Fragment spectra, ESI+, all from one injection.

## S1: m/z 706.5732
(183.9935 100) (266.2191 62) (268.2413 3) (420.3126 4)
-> Best ion formula, uncertain: C39H81NO7P+. This scan alone may not settle the call. Observed at 3327 s.

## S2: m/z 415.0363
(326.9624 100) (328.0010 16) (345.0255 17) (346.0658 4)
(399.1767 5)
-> Reads as inorganic or metal-containing ion. Estimated probability 0.80. Observed at 3330 s.

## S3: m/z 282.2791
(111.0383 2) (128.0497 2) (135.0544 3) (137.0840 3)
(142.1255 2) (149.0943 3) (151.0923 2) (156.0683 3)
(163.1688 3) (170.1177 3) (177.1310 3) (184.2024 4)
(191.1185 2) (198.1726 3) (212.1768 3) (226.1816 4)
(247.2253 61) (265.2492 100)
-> Best ion formula, uncertain: C18H36NO+. Observed at 3331 s.

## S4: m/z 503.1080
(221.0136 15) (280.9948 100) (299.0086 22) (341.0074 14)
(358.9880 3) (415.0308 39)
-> Reads as siloxane background ion. This scan alone may not settle the call. Estimated probability 0.93. Observed at 3334 s.

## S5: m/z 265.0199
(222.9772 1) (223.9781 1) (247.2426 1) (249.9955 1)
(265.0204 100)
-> Reads as inorganic or metal-containing ion. Estimated probability 0.80. Observed at 3336 s.

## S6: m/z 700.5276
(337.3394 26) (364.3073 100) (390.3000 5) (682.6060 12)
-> Best ion formula, uncertain: C39H75NO7P+. This scan alone may not settle the call. Observed at 3337 s.

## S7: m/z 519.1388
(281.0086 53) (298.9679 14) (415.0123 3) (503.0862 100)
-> Reads as siloxane background ion. This scan alone may not settle the call. Estimated probability 0.93. Observed at 3337 s.

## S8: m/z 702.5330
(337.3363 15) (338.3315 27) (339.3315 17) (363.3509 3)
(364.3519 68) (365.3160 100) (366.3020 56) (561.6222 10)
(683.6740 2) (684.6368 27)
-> Best ion formula, uncertain: C39H75NO7P+. The selected precursor is its M+2 isotope peak. Observed at 3348 s.

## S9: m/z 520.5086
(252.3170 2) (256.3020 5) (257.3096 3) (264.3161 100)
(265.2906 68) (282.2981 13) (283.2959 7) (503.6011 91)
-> Best ion formula, uncertain: C34H66NO2+. Much of the strong signal is not assigned to this ion. Observed at 3352 s.

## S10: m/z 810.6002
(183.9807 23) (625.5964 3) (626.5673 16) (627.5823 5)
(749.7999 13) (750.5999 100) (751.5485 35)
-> Best ion formula, uncertain: C46H85NO8P+. Observed at 3353 s.

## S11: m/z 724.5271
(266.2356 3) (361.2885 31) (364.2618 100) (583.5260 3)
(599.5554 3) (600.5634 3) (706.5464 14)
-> Best ion formula, uncertain: C41H75NO7P+. Class: Glycerophospholipids. Estimated probability 0.81. Observed at 3357 s.
Fragment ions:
  364.2618 C18H39NO4P+

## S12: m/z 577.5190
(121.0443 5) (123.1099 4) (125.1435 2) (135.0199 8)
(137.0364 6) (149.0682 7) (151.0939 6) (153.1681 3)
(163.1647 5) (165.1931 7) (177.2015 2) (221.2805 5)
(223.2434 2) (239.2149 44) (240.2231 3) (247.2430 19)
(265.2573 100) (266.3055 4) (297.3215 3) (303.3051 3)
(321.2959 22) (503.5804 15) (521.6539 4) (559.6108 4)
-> Best ion formula, uncertain: C37H69O4+. Observed at 3363 s.

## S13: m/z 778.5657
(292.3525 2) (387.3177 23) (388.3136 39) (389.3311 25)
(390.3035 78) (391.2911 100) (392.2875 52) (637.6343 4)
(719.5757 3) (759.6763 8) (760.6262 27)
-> Best ion formula, uncertain: C45H79NO7P+. The selected precursor is its M+2 isotope peak. Observed at 3363 s.

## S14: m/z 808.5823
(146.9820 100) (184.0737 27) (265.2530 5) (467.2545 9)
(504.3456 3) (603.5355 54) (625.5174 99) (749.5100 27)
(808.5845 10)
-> A weak lead: PC 36:2, C44H84NO8P, [M+Na]+. This scan alone may not settle the call. Estimated probability 0.58. Observed at 3365 s.
Fragment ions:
  146.9820 C2H5NaO4P+
  265.2530 C18H33O+
  467.2545 C23H41NaO6P+
  749.5100 C41H75NaO8P+
  808.5845 C44H84NNaO8P+ (precursor)

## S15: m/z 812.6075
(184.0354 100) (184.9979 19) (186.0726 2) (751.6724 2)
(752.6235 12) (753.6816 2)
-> The ion is C46H85NO8P+. The selected precursor is its M+2 isotope peak. Observed at 3379 s.

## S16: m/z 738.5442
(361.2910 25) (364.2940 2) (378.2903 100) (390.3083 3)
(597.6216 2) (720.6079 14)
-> The ion is C42H77NO7P+. Class: Glycerophospholipids. This scan alone may not settle the call. Estimated probability 0.97. Observed at 3380 s.
Fragment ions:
  361.2910 C27H37+

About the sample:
Source: Homo sapiens
MS platform: LTQ Orbitrap Velos
This injection: time: 3 hours; method: lipidomics, positive mode; treatment: icMERS-CoV infection; material: Calu-3 2B4 cells
Data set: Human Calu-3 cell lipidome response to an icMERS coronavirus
